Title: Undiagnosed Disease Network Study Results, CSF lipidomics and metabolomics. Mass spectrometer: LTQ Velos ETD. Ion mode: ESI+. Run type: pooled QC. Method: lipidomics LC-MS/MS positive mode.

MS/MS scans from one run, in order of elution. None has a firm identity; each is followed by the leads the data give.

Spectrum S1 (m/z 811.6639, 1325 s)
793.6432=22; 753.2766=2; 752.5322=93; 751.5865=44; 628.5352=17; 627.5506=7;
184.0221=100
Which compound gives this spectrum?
Tentative composition C47H92N2O6P+. This scan alone may not settle the call. Much of the strong signal is not assigned to this ion.

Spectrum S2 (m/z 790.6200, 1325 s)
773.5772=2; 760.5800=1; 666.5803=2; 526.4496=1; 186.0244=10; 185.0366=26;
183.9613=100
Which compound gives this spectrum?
Tentative composition C44H87NO8P+. What was isolated is the M+2 isotope of that ion.

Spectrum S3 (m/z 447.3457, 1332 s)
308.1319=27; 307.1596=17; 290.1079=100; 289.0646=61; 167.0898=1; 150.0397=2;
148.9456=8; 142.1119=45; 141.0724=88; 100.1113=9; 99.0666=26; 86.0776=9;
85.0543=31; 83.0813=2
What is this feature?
Tentative composition C28H47O4+. This scan alone may not settle the call. Much of the strong signal is not assigned to this ion.

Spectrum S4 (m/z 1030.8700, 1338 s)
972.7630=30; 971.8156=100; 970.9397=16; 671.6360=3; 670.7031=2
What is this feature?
Tentative composition C67H114NO6+.

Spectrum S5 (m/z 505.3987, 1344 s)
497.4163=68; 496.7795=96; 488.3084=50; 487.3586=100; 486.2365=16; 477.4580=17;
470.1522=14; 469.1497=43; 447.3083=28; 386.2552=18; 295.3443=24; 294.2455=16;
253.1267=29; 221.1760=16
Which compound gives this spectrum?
Tentative composition C30H53N2O4+. This scan alone may not settle the call. Much of the strong signal is not assigned to this ion.

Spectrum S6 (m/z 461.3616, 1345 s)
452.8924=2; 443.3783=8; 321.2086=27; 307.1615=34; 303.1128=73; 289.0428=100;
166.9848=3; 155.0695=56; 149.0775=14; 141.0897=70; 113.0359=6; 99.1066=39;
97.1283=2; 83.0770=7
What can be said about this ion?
Composition C29H49O4+; not identified further. This scan alone may not settle the call. Much of the strong signal is not assigned to this ion.

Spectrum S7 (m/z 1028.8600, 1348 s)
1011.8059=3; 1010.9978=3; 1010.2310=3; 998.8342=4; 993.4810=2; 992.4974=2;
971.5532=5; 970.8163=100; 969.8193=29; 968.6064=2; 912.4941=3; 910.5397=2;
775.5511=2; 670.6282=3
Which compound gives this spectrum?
Tentative composition C67H114NO6+. This scan alone may not settle the call. Confidence 0.80.
Peaks: 970.8163: C64H108NO5+

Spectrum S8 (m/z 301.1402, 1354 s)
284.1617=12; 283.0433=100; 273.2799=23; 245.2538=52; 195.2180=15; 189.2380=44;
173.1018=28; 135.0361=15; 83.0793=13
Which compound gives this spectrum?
Composition C16H22NaO4+; not identified further. This ion alone may not settle the call.

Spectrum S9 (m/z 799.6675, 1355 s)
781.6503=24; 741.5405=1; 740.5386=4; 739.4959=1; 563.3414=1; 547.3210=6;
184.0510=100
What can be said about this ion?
Tentative composition C46H92N2O6P+. This scan alone may not settle the call. Confidence 0.70.

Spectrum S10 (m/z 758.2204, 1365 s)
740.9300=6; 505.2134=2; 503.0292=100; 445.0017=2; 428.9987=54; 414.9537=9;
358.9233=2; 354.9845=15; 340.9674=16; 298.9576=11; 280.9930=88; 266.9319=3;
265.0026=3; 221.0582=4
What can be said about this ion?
Likely siloxane background ion. This scan alone may not settle the call. Confidence 0.93.

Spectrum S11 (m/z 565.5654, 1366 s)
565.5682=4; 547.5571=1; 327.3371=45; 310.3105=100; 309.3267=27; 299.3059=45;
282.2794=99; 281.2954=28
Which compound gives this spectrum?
[M+H]+ of C36H72N2O2; probably N-[2-(hexadecanoylamino)ethyl]octadecanamide, CCCCCCCCCCCCCCCCCC(=O)NCCNC(=O)CCCCCCCCCCCCCCC or a near isomer. Confidence 0.73.
Peaks: 281.2954: C18H37N2+ | 282.2794: C18H36NO+ | 299.3059: C18H39N2O+ | 309.3267: C20H41N2+ | 310.3105: C20H40NO+ | 327.3371: C20H43N2O+ | 565.5682: C36H73N2O2+ precursor
Chance of each structure for C36H72N2O2 [M+H]+: N-[2-(hexadecanoylamino)ethyl]octadecanamide, CCCCCCCCCCCCCCCCCC(=O)NCCNC(=O)CCCCCCCCCCCCCCC (0.73) | none of these (0.27)

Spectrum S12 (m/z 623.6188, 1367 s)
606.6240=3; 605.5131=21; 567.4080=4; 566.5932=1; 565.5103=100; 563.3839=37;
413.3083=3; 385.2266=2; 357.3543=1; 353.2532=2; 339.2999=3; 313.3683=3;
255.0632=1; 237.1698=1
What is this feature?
Likely inorganic or metal-containing ion. This scan alone may not settle the call. Confidence 0.78.

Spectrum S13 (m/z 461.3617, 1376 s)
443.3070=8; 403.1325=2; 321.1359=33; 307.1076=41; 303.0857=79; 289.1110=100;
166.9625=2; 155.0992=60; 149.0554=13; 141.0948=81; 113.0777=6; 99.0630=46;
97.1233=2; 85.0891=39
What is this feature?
Composition C29H49O4+; not identified further. This scan alone may not settle the call. Much of the strong signal is not assigned to this ion.

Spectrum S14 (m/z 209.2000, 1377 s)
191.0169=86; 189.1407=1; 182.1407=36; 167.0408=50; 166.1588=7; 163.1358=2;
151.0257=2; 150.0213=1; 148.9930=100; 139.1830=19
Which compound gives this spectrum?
Composition C13H25N2+; not identified further. This scan alone may not settle the call. Much of the strong signal is not assigned to this ion.

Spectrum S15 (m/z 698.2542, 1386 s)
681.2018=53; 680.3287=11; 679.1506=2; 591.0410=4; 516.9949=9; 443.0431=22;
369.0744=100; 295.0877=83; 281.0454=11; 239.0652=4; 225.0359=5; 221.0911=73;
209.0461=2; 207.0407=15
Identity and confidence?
Likely siloxane background ion. This scan alone may not settle the call. Confidence 0.93.

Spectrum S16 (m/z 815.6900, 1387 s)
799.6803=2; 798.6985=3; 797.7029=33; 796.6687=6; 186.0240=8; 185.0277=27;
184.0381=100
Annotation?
A weak lead: SM 42:2;O2, C47H93N2O6P, [M+H]+. What was isolated is the M+2 isotope of that ion. Confidence 0.56.

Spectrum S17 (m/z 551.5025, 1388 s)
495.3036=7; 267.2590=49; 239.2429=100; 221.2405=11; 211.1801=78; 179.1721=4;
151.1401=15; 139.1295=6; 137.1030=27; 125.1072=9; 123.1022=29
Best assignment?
Composition C35H67O4+; not identified further. This scan alone may not settle the call.

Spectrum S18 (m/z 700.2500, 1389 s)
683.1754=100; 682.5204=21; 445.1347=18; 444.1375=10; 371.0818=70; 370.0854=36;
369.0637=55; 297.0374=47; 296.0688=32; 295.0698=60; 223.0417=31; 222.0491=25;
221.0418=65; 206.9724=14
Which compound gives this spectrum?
Likely siloxane background ion. This scan alone may not settle the call. Confidence 0.93.

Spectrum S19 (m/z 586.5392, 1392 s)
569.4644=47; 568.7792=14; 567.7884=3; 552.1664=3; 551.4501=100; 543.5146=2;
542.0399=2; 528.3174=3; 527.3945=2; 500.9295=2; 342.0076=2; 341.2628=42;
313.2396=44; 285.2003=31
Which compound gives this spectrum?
Tentative composition C35H72NO5+. This scan alone may not settle the call. Much of the strong signal is not assigned to this ion.

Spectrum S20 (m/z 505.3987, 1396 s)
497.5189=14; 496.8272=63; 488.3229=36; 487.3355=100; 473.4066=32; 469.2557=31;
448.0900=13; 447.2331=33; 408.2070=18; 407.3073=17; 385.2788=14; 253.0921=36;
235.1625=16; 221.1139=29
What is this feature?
Tentative composition C30H53N2O4+. This scan alone may not settle the call. Much of the strong signal is not assigned to this ion.

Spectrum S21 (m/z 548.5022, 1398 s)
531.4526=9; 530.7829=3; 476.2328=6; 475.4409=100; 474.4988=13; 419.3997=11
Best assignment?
Tentative composition C35H66NO3+. This scan alone may not settle the call. Confidence 0.72.

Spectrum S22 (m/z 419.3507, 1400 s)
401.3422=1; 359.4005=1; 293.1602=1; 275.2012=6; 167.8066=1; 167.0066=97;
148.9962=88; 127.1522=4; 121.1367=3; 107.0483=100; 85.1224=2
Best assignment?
Tentative composition C27H47O3+. This scan alone may not settle the call. Much of the strong signal is not assigned to this ion.

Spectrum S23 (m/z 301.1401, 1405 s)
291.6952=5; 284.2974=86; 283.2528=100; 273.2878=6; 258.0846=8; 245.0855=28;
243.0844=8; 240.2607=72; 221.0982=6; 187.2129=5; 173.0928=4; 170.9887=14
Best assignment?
Composition C16H22NaO4+; not identified further. This ion alone may not settle the call.

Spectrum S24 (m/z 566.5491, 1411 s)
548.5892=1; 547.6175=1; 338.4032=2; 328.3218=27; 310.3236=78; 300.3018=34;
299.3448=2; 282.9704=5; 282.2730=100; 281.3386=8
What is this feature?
Composition C36H72NO3+; not identified further. This scan alone may not settle the call. Confidence 0.95.
Peaks: 328.3218: C20H42NO2+

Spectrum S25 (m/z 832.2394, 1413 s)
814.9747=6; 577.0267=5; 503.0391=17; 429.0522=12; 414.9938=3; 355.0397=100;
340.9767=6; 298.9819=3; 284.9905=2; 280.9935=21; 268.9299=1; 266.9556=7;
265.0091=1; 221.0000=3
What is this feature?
Likely siloxane background ion. This scan alone may not settle the call. Confidence 0.93.

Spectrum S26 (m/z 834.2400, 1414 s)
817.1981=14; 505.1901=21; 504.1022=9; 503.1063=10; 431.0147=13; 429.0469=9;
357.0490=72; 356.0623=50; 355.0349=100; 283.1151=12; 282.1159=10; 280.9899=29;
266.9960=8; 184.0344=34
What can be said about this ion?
Likely siloxane background ion. This scan alone may not settle the call. Confidence 0.93.

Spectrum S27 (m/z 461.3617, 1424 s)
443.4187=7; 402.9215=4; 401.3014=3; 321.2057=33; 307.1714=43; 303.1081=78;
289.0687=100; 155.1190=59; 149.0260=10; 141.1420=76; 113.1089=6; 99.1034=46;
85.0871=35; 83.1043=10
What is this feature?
Composition C29H49O4+; not identified further. This scan alone may not settle the call. Much of the strong signal is not assigned to this ion.

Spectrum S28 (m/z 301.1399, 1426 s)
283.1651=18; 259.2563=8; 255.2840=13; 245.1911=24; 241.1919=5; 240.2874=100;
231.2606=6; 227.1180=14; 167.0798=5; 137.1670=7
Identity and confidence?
Tentative composition C16H22NaO4+. This scan alone may not settle the call.

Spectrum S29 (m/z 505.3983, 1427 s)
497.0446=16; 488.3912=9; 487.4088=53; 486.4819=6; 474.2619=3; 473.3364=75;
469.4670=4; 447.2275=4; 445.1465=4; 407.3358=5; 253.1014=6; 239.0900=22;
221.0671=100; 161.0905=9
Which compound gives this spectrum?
Tentative composition C30H53N2O4+. This scan alone may not settle the call. Much of the strong signal is not assigned to this ion.
